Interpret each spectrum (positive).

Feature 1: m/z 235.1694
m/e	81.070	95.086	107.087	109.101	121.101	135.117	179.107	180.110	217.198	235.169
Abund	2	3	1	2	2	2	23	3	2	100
assignment	C6H9+ loss of C9H14O2	C7H11+ loss of C8H12O2	-	C8H13+ loss of C7H10O2	C9H13+ loss of C6H10O2	C10H15+ loss of C5H8O2	C11H15O2+ loss of C4H8	-	-	precursor
Identity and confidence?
Ion formula C15H23O2+; adduct and structure open. This scan alone may not settle the call. (p = 0.98). RT = 316 s

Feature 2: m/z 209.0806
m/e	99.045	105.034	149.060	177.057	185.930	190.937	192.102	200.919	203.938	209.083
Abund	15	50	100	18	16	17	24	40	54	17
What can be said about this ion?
Likely formula C11H12O4 ([M+H]+, ion C11H13O4+). RT = 515 s

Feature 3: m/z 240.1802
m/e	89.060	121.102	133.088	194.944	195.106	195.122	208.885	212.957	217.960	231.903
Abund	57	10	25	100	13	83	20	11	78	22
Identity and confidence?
Tentative composition C10H26NO5+. Some main peaks are unassigned, so the spectrum may be mixed. RT = 515 s

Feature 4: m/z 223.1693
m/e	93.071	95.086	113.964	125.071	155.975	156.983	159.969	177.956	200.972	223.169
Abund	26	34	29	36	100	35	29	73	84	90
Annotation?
Tentative composition C14H23O2+. Some main peaks are unassigned, so the spectrum may be mixed. RT = 306 s

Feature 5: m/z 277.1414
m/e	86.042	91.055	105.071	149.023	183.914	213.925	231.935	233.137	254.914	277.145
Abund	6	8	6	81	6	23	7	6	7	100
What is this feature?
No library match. No confident formula. By mass alone: 105.071 C8H9+, 91.055 C7H7+. RT = 162 s

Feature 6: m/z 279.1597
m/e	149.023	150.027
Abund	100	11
assignment	C8H5O3+ loss of C8H18O	-
Annotation?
Likely formula C16H22O4 ([M+H]+, ion C16H23O4+). Likely class: Benzene and substituted derivatives. (p = 0.98). RT = 376 s.
Structure candidates for C16H22O4 [M+H]+, most likely first: 0.30 Dibutyl phthalate, CCCCOC(=O)c1ccccc1C(=O)OCCCC; 0.08 Diisobutyl phthalate, CC(C)COC(=O)c1ccccc1C(=O)OCC(C)C; 0.62 something else

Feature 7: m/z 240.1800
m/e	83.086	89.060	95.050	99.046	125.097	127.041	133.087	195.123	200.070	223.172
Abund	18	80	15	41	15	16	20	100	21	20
assignment	C6H11+ loss of C4H15NO5	C4H9O2+ loss of C6H17NO3	C6H7O+ loss of C4H19NO4	-	C8H13O+ loss of C2H13NO4	-	-	C8H19O5+ loss of C2H7N	-	-
Which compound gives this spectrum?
Tentative composition C10H26NO5+. This spectrum alone may not be enough to confirm it. (p = 0.60). RT = 263 s.
Structure candidates for C10H22O5 [M+NH4]+, most likely first: 0.27 3,6,9,12-Tetraoxatetradecan-1-ol, CCOCCOCCOCCOCCO; 0.73 something else

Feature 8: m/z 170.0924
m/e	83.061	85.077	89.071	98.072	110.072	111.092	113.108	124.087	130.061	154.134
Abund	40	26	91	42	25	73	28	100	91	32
assignment	C4H7N2+ loss of C3H5NO2	C4H9N2+ loss of C3H3NO2	C3H9N2O+ loss of C4H3NO	C4H8N3+ loss of C3H4O2	C5H8N3+ loss of C2H4O2	C6H11N2+ loss of CHNO2	-	C6H10N3+ loss of CH2O2	C4H8N3O2+ loss of C3H4	-
Annotation?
Likely formula C7H11N3O2 ([M+H]+, ion C7H12N3O2+). (p = 0.82). RT = 450 s

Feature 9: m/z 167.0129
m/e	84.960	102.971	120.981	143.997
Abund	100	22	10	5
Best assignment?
Reads as inorganic or metal-containing ion. (p = 0.80). RT = 217 s

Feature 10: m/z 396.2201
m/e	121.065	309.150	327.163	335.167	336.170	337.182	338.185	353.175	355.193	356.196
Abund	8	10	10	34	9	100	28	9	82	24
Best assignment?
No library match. No confident formula. By mass alone: 121.065 C8H9O+. RT = 329 s

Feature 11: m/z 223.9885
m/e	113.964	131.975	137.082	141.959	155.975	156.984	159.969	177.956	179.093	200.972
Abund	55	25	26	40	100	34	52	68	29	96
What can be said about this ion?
Reads as inorganic or metal-containing ion. (p = 0.80). RT = 353 s

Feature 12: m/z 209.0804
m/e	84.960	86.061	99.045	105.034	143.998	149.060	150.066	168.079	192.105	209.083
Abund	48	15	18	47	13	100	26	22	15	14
assignment	-	-	C5H7O2+ loss of C6H6O2	C7H5O+ loss of C4H8O3	-	C9H9O2+ loss of C2H4O2	-	C9H12O3+•	-	precursor
What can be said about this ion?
Likely formula C11H12O4 ([M+H]+, ion C11H13O4+). (p = 0.80). RT = 263 s.
Structure candidates for C11H12O4 [M+H]+, most likely first: 0.07 methyl 2-methoxy-3-oxo-3-phenylpropanoate, COC(=O)C(OC)C(=O)c1ccccc1; 0.04 3,3-dimethoxy-1-phenylpropane-1,2-dione, COC(OC)C(=O)C(=O)c1ccccc1; 0.89 something else

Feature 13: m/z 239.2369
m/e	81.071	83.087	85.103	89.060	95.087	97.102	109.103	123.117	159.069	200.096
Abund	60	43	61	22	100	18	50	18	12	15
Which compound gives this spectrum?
Tentative composition C16H31O+. Another ion of the same compound would help confirm this. Some main peaks are unassigned, so the spectrum may be mixed. RT = 351 s

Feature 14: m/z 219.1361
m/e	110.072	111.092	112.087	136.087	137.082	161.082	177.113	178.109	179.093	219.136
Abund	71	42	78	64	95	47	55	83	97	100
assignment	C5H8N3+ loss of C5H7N3	C6H11N2+ loss of C4H4N4	C5H10N3+ loss of C5H5N3	C7H10N3+ loss of C3H5N3	C6H9N4+ loss of C4H6N2	C8H9N4+ loss of C2H6N2	-	C8H12N5+ loss of C2H3N	-	precursor
Best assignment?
Ion formula C10H15N6+; adduct and structure open. (p = 0.97). RT = 385 s

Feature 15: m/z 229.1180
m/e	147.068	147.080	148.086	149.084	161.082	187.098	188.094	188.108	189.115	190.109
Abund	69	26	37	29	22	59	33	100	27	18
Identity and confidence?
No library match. No confident formula. RT = 359 s

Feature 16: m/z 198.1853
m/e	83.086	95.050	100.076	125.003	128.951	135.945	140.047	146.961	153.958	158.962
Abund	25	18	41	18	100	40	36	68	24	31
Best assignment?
Tentative composition C12H24NO+. This spectrum alone may not be enough to confirm it. Some main peaks are unassigned, so the spectrum may be mixed. RT = 225 s

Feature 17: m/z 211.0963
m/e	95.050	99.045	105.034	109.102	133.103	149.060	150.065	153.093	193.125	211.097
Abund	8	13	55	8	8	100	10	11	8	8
assignment	C6H7O+ loss of C5H8O3	C5H7O2+ loss of C6H8O2	C7H5O+ loss of C4H10O3	C8H13+ loss of C3H2O4	-	C9H9O2+ loss of C2H6O2	-	-	-	precursor
Identity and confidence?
[M+H]+ of C11H14O4; best candidate, uncertain: 2-(2-Hydroxyethoxy)ethyl benzoate, O=C(OCCOCCO)c1ccccc1. This scan alone may not settle the call. (p = 0.70). RT = 187 s.
Structure candidates for C11H14O4 [M+H]+, most likely first: 0.70 2-(2-Hydroxyethoxy)ethyl benzoate, O=C(OCCOCCO)c1ccccc1; 0.30 something else

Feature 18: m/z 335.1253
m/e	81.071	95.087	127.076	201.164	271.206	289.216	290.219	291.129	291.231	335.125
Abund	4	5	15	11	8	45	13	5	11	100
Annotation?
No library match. No confident formula. By mass alone: 127.076 C7H11O2+. RT = 324 s

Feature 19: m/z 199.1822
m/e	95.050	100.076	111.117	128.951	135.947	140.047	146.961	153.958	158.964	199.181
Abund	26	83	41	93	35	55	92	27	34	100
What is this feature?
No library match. No confident formula. By mass alone: 111.117 C8H15+, 100.076 C5H10NO+. RT = 292 s

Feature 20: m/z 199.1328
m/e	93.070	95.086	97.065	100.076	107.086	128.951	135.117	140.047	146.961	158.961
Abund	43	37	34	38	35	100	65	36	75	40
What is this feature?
Ion formula C11H19O3+; adduct and structure open. RT = 219 s

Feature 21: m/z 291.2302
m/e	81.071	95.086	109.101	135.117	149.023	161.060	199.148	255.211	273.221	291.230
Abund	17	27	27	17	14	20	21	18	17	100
assignment	C6H9+	C7H11+ loss of C10H21NaO2	C8H13+ loss of C9H19NaO2	C10H15+ loss of C7H17NaO2	-	-	-	-	C17H30NaO+ loss of H2O	precursor
Annotation?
Tentative composition C17H32NaO2+. (p = 0.72). RT = 332 s

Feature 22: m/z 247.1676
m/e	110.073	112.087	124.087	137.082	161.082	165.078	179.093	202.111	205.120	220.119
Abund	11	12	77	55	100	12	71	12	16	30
assignment	C5H8N3+ loss of C7H11N3	C5H10N3+ loss of C7H9N3	C6H10N3+ loss of C6H9N3	C6H9N4+ loss of C6H10N2	C8H9N4+ loss of C4H10N2	-	-	-	C9H13N6+ loss of C3H6	-
Which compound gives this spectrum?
Tentative composition C12H19N6+. Another ion of the same compound would help confirm this. (p = 0.62). RT = 436 s

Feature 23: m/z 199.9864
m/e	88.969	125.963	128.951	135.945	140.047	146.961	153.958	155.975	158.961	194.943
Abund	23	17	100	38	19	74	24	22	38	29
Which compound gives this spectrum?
Reads as inorganic or metal-containing ion. (p = 0.80). RT = 533 s

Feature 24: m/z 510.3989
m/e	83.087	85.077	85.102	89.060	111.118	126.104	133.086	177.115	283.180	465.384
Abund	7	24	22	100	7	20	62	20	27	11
assignment	C6H11+	-	-	C4H9O2+	C8H15+	-	C6H13O3+	C11H15NO+•	-	-
Annotation?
Likely formula C26H52O8 ([M+NH4]+, ion C26H56NO8+). This scan alone may not settle the call. (p = 0.88). RT = 348 s.
Structure candidates for C26H52O8 [M+NH4]+, most likely first: 0.10 CCCCCCCCCCCCCCOCCOCCOCCOCCOCCOCC(=O)O; 0.90 something else

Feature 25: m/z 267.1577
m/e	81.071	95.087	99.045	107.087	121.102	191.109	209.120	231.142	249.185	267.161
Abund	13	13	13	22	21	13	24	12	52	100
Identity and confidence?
Tentative composition C15H23O4+. This spectrum alone may not be enough to confirm it. RT = 281 s

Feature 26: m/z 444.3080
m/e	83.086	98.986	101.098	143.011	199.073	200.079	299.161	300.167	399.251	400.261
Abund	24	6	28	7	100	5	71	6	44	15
assignment	C6H11+	-	-	C2H8O5P+	C6H16O5P+	-	C12H28O6P+ loss of C8H19NO	-	C18H40O7P+ loss of C2H7N	-
Which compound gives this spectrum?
Likely formula C20H43O7P ([M+NH4]+, ion C20H47NO7P+). (p = 0.85). RT = 320 s.
Structure candidates for C20H43O7P [M+NH4]+, most likely first: 0.10 CCCCCCOCCOP(=O)(OCCOCCCC)OCCOCCCC (in silico); 0.90 something else

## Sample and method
Species: Homo sapiens
Mass spectrometer: Q Exactive
Preparation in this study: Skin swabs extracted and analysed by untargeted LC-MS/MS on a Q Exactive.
Sample: material: skin swab
Title: MS Person Group 2
Keywords: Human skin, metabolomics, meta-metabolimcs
